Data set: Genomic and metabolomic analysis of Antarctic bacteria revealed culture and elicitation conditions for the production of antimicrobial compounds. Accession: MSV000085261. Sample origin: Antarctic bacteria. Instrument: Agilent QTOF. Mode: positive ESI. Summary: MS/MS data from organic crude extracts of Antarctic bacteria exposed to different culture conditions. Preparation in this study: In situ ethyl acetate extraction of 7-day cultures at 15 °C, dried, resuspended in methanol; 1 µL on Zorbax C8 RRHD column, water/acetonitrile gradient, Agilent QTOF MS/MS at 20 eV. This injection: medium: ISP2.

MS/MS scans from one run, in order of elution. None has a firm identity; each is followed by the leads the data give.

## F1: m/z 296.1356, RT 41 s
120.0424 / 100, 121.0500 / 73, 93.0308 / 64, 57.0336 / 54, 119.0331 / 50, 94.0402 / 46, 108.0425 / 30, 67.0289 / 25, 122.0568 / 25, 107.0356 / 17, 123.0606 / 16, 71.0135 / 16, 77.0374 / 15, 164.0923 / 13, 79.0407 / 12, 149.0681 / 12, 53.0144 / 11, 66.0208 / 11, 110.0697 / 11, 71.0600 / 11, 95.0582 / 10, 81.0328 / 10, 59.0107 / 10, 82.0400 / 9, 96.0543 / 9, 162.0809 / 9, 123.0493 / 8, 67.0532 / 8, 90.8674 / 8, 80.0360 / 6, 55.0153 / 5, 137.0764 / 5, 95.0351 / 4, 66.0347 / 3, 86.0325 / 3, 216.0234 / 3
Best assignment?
Likely N6,N6-Dimethyladenosine, CN(C)c1ncnc2c1ncn2C1OC(CO)C(O)C1O or a close isomer (C12H17N5O4, [M+H]+). Confidence 0.73.
Peaks: 53.0144 = C2HN2+; 57.0336 = C3H5O+; 67.0289 = C3H3N2+; 67.0532 = C5H7+; 71.0135 = C3H3O2+; 71.0600 = C3H7N2+; 77.0374 = C6H5+; 81.0328 = C5H5O+; 82.0400 = C3H4N3+; 94.0402 = C4H4N3+; 96.0543 = C4H6N3+; 107.0356 = C4H3N4+; 110.0697 = C5H8N3+; 119.0331 = C4H7O4+; 164.0923 = C7H10N5+
Ranked candidates for C12H17N5O4 [M+H]+: 0.30 N6,N6-Dimethyladenosine, CN(C)c1ncnc2c1ncn2C1OC(CO)C(O)C1O; 0.70 something else

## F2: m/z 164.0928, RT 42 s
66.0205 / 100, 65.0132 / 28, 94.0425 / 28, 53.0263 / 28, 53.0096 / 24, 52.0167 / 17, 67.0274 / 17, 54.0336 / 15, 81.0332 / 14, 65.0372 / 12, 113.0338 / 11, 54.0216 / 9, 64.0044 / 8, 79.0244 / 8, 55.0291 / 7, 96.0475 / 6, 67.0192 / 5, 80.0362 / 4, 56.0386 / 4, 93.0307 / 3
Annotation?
Likely 6-dimethylaminopurine, CN(C)c1ncnc2nc[nH]c12 (C7H9N5, [M+H]+). Confidence 0.85.
Peaks: 52.0167 = C3H2N+; 54.0336 = C3H4N+; 65.0132 = C3HN2+ loss of C4H9N3; 67.0274 = C3H3N2+ loss of C4H7N3
Ranked candidates for C7H9N5 [M+H]+: 0.85 6-dimethylaminopurine, CN(C)c1ncnc2nc[nH]c12; 0.15 something else

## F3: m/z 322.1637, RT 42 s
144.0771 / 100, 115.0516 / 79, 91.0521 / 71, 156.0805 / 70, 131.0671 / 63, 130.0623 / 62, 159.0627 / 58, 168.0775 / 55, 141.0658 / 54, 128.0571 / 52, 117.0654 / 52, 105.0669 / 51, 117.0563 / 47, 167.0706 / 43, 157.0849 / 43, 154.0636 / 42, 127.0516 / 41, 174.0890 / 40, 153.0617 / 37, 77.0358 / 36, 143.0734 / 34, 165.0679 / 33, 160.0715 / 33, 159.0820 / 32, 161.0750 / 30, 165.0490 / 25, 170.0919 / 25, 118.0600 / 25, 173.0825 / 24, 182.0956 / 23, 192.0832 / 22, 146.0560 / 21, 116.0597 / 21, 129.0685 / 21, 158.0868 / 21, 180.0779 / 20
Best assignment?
Ion formula probably C17H24NO5+.

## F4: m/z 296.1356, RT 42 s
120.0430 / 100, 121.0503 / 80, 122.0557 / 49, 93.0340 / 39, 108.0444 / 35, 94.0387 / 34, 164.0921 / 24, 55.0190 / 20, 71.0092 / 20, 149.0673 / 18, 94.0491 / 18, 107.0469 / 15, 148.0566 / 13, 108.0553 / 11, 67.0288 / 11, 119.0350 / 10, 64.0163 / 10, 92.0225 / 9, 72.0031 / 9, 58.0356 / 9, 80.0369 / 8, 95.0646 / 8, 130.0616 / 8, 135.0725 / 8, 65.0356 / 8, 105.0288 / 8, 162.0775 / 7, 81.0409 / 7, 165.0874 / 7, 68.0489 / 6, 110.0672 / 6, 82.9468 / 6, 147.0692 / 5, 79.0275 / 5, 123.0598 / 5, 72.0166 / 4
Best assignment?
Likely N6,N6-Dimethyladenosine, CN(C)c1ncnc2c1ncn2C1OC(CO)C(O)C1O (C12H17N5O4, [M+H]+). Confidence 0.74.
Peaks: 55.0190 = C3H3O+; 67.0288 = C3H3N2+; 68.0489 = C4H6N+; 79.0275 = C4H3N2+; 92.0225 = C4H2N3+; 93.0340 = C6H5O+; 94.0387 = C4H4N3+; 94.0491 = C2H8NO3+; 105.0288 = C2H5N2O3+; 108.0444 = C6H6NO+; 108.0553 = C5H6N3+; 120.0430 = C7H6NO+; 130.0616 = C4H8N3O2+; 162.0775 = C7H8N5+ (piece *n1cnc2c(N(C)C)ncnc21); 164.0921 = C7H10N5+ (piece *n1cnc2c(N(C)C)ncnc21); 165.0874 = C5H13N2O4+
Ranked candidates for C12H17N5O4 [M+H]+: 0.74 N6,N6-Dimethyladenosine, CN(C)c1ncnc2c1ncn2C1OC(CO)C(O)C1O; 0.26 something else

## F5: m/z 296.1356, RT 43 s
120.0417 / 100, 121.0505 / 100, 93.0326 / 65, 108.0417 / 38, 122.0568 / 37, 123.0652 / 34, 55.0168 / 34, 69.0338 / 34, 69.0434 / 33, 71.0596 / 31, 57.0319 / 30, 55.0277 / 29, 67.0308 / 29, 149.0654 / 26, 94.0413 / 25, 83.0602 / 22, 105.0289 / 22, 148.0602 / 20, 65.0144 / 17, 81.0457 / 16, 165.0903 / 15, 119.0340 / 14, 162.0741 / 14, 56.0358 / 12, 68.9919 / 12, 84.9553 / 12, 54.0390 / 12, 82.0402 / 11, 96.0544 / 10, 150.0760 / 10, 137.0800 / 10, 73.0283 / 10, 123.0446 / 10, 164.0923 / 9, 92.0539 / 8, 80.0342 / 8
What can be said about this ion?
Tentatively N6,N6-Dimethyladenosine, CN(C)c1ncnc2c1ncn2C1OC(CO)C(O)C1O (C12H17N5O4, [M+H]+). Likely class: Purine nucleosides. Confidence 0.56.
Peaks: 55.0168 = C3H3O+; 55.0277 = C2H3N2+; 65.0144 = C3HN2+; 69.0338 = C4H5O+; 69.0434 = C3H5N2+; 71.0596 = C3H7N2+; 73.0283 = C3H5O2+; 80.0342 = CH6NO3+; 81.0457 = C4H5N2+; 82.0402 = C3H4N3+; 83.0602 = C4H7N2+; 93.0326 = C6H5O+; 96.0544 = C4H6N3+; 105.0289 = C2H5N2O3+; 123.0446 = C7H7O2+; 137.0800 = C5H13O4+; 164.0923 = C7H10N5+
Ranked candidates for C12H17N5O4 [M+H]+: 0.56 N6,N6-Dimethyladenosine, CN(C)c1ncnc2c1ncn2C1OC(CO)C(O)C1O; 0.21 N(6),2'-O-dimethyladenosine, CNc1ncnc2c1ncn2C1OC(CO)C(O)C1OC; 0.06 CN(C)c1ncnc2ncn(C3OC(CO)C(O)C3O)c12; 0.17 something else

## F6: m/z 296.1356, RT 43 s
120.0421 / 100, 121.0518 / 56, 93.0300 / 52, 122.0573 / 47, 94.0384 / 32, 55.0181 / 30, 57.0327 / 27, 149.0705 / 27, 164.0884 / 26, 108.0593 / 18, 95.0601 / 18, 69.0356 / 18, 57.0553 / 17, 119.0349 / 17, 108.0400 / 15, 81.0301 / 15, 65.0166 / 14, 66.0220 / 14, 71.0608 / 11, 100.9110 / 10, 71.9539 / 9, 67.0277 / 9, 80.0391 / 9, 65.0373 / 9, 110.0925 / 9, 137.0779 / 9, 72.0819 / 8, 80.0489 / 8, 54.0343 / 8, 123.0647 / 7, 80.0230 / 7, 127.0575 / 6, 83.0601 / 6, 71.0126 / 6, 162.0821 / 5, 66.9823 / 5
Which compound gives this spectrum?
Likely N6,N6-Dimethyladenosine, CN(C)c1ncnc2c1ncn2C1OC(CO)C(O)C1O (C12H17N5O4, [M+H]+). Confidence 0.74.
Peaks: 54.0343 = C3H4N+; 55.0181 = C3H3O+; 57.0327 = C3H5O+; 65.0373 = C5H5+; 67.0277 = C3H3N2+; 71.0126 = C3H3O2+; 71.0608 = C3H7N2+; 72.0819 = C4H10N+; 80.0230 = C3H2N3+; 80.0489 = C5H6N+; 83.0601 = C4H7N2+; 94.0384 = C4H4N3+; 95.0601 = C5H7N2+; 149.0705 = C8H9N2O+
Ranked candidates for C12H17N5O4 [M+H]+: 0.74 N6,N6-Dimethyladenosine, CN(C)c1ncnc2c1ncn2C1OC(CO)C(O)C1O; 0.26 something else

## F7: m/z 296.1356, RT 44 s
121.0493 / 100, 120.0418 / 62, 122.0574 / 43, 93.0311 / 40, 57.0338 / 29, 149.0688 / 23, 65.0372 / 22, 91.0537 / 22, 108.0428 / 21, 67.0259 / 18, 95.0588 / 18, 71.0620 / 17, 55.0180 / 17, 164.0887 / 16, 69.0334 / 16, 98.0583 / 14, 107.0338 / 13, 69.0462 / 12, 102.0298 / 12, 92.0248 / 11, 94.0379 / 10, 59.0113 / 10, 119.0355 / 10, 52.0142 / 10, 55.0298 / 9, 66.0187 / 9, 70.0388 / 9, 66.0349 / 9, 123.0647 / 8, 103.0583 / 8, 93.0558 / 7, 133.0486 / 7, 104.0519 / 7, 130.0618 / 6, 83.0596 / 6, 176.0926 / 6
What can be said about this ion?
Likely N6,N6-Dimethyladenosine, CN(C)c1ncnc2c1ncn2C1OC(CO)C(O)C1O (C12H17N5O4, [M+H]+). Confidence 0.73.
Peaks: 55.0180 = C3H3O+; 55.0298 = C2H3N2+; 57.0338 = C3H5O+; 65.0372 = C5H5+; 66.0349 = C4H4N+; 69.0334 = C4H5O+; 83.0596 = C4H7N2+; 91.0537 = C7H7+; 92.0248 = C4H2N3+; 93.0558 = C3H9O3+; 95.0588 = C5H7N2+; 119.0355 = C5H3N4+; 133.0486 = C5H9O4+ (piece *C1OC(CO)C(O)C1O)
Ranked candidates for C12H17N5O4 [M+H]+: 0.73 N6,N6-Dimethyladenosine, CN(C)c1ncnc2c1ncn2C1OC(CO)C(O)C1O; 0.27 something else

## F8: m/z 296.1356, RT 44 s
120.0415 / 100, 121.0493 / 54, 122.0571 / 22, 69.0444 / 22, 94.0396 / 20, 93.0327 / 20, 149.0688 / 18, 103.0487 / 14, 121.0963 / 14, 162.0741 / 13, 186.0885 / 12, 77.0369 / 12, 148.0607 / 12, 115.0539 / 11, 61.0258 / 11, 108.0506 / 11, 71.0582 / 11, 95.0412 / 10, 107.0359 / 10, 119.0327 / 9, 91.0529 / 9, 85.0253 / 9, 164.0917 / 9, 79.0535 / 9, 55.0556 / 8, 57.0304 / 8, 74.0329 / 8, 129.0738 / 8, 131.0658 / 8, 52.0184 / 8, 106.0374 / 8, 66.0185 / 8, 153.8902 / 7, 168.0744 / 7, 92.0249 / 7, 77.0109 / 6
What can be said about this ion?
Likely N6,N6-Dimethyladenosine, CN(C)c1ncnc2c1ncn2C1OC(CO)C(O)C1O or a close isomer (C12H17N5O4, [M+H]+). Confidence 0.77.
Peaks: 52.0184 = C3H2N+; 55.0556 = C4H7+; 69.0444 = C3H5N2+; 77.0369 = C6H5+; 79.0535 = C6H7+; 91.0529 = C7H7+; 92.0249 = C4H2N3+; 93.0327 = C6H5O+; 94.0396 = C4H4N3+; 107.0359 = C4H3N4+; 115.0539 = C9H7+; 119.0327 = C4H7O4+; 121.0963 = C4H13N2O2+
Ranked candidates for C12H17N5O4 [M+H]+: 0.32 N6,N6-Dimethyladenosine, CN(C)c1ncnc2c1ncn2C1OC(CO)C(O)C1O; 0.05 CN(C)c1ncnc2ncn(C3OC(CO)C(O)C3O)c12; 0.63 something else

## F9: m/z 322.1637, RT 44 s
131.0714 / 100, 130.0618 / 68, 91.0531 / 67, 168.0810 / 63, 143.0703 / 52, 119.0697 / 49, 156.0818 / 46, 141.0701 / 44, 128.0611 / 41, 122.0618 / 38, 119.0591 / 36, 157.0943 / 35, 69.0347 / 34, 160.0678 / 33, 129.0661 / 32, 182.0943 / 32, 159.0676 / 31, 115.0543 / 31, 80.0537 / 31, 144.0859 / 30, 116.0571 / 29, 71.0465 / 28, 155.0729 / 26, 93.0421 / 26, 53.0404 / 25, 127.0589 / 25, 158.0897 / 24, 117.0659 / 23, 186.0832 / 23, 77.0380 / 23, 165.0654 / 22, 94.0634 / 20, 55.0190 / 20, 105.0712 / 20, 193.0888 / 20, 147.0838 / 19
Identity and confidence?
Ion formula probably C17H24NO5+. Confidence 0.57.
Peaks: 55.0190 = C3H3O+; 69.0347 = C4H5O+; 77.0380 = C6H5+; 91.0531 = C7H7+; 94.0634 = C6H8N+; 115.0543 = C9H7+; 119.0697 = C5H11O3+; 131.0714 = C6H11O3+; 141.0701 = C11H9+; 143.0703 = C7H11O3+; 156.0818 = C11H10N+; 168.0810 = C12H10N+

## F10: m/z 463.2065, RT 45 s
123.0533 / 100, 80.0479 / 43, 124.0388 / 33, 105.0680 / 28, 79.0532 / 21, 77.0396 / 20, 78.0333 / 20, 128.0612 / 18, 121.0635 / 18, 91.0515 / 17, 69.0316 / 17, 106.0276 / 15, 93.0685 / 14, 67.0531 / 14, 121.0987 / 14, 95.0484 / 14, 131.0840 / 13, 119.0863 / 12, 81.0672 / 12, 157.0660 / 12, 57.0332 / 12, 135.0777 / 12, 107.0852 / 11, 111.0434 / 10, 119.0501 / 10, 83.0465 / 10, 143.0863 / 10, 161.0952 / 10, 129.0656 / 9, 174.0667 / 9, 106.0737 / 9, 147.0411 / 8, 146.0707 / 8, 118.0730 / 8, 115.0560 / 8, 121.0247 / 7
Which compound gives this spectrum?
Small ions: 57.0332 C3H5O+.

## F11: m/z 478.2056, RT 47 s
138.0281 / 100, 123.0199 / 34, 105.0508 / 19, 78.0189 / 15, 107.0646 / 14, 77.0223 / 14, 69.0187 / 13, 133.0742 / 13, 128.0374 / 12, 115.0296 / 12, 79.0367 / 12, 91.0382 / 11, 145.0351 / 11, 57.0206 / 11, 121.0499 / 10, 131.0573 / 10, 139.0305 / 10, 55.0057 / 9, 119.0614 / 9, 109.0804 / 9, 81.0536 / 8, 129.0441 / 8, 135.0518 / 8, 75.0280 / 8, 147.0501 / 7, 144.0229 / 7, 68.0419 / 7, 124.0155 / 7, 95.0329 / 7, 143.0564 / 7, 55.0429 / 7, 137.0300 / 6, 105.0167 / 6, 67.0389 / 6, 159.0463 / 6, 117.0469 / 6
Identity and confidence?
Small ions: 138.0281 C5H4N3O2+, 105.0167 C3H5O4+, 91.0382 C3H7O3+, 77.0223 C2H5O3+.

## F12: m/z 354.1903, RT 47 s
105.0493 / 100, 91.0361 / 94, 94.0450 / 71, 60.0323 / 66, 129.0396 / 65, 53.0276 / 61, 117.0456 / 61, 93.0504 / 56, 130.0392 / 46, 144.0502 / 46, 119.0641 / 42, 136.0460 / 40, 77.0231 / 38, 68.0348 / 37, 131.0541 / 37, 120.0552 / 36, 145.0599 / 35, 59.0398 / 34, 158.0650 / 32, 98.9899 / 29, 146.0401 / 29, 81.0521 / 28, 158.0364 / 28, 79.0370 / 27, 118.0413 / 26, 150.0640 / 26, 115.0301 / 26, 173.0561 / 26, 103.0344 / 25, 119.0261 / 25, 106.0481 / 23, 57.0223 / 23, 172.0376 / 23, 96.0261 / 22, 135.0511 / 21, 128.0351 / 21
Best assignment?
Small ions: 106.0481 C3H8NO3+, 77.0231 C2H5O3+.

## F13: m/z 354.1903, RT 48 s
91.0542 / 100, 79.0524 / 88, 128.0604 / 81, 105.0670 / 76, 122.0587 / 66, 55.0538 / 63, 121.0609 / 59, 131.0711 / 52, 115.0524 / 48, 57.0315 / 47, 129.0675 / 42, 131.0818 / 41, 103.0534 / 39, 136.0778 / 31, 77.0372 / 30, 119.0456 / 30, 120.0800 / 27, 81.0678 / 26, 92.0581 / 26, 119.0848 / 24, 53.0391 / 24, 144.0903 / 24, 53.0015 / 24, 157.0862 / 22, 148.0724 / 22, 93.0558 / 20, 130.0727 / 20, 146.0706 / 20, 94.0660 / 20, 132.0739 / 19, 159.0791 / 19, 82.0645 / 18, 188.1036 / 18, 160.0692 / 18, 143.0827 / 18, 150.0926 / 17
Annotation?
Ion formula probably C18H28NO6+. Confidence 0.59.
Peaks: 53.0015 = C3HO+; 53.0391 = C4H5+; 55.0538 = C4H7+; 77.0372 = C6H5+; 79.0524 = C6H7+; 82.0645 = C5H8N+; 91.0542 = C7H7+; 94.0660 = C6H8N+; 103.0534 = C8H7+; 115.0524 = C9H7+; 119.0848 = C9H11+; 120.0800 = C8H10N+; 122.0587 = C7H8NO+; 131.0711 = C6H11O3+; 157.0862 = C8H13O3+; 159.0791 = C11H11O+

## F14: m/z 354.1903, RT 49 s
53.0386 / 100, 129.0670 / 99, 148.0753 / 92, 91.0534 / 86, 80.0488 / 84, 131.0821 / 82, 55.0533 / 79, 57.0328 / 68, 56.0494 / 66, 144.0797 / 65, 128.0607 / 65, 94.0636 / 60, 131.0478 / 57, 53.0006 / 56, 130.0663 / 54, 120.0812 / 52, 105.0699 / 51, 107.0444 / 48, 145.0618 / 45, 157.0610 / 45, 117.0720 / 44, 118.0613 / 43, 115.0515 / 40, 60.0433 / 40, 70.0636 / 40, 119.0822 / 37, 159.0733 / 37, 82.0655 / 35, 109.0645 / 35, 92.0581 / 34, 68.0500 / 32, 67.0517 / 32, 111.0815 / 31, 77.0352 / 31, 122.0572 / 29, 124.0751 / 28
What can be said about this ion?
Small ions: 120.0812 C8H10N+, 111.0815 C7H11O+, 105.0699 C8H9+, 82.0655 C5H8N+, 70.0636 C4H8N+, 68.0500 C4H6N+, 60.0433 C2H6NO+, 57.0328 C3H5O+, 56.0494 C3H6N+, 55.0533 C4H7+, 53.0386 C4H5+.

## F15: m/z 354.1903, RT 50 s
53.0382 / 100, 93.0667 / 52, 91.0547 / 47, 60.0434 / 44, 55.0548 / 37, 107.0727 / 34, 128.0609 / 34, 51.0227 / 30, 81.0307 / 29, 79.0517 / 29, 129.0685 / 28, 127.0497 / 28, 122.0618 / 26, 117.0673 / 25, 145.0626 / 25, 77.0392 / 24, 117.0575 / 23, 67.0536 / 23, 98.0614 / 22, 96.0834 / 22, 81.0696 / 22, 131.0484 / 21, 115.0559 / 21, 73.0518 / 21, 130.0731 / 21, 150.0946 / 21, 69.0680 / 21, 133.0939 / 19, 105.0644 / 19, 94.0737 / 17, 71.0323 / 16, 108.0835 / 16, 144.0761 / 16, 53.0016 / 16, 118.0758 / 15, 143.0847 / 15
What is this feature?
Small ions: 105.0644 C3H9N2O2+, 98.0614 C5H8NO+, 91.0547 C7H7+, 77.0392 C6H5+, 60.0434 C2H6NO+, 55.0548 C4H7+.

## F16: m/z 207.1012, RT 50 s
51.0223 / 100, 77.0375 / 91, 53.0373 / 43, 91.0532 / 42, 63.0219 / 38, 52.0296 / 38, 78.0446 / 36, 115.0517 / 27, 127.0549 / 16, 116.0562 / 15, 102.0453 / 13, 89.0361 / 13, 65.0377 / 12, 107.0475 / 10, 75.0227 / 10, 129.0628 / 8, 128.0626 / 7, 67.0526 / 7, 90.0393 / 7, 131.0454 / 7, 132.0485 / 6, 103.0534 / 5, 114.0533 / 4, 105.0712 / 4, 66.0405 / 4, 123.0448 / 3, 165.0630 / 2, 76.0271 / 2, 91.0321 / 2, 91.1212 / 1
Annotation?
Likely formula C12H14O3 ([M+H]+, ion C12H15O3+). Confidence 0.90.
Peaks: 51.0223 = C4H3+; 53.0373 = C4H5+; 63.0219 = C5H3+; 65.0377 = C5H5+; 67.0526 = C5H7+; 77.0375 = C6H5+; 91.0532 = C7H7+; 103.0534 = C8H7+; 107.0475 = C7H7O+; 127.0549 = C10H7+ loss of C2H8O3
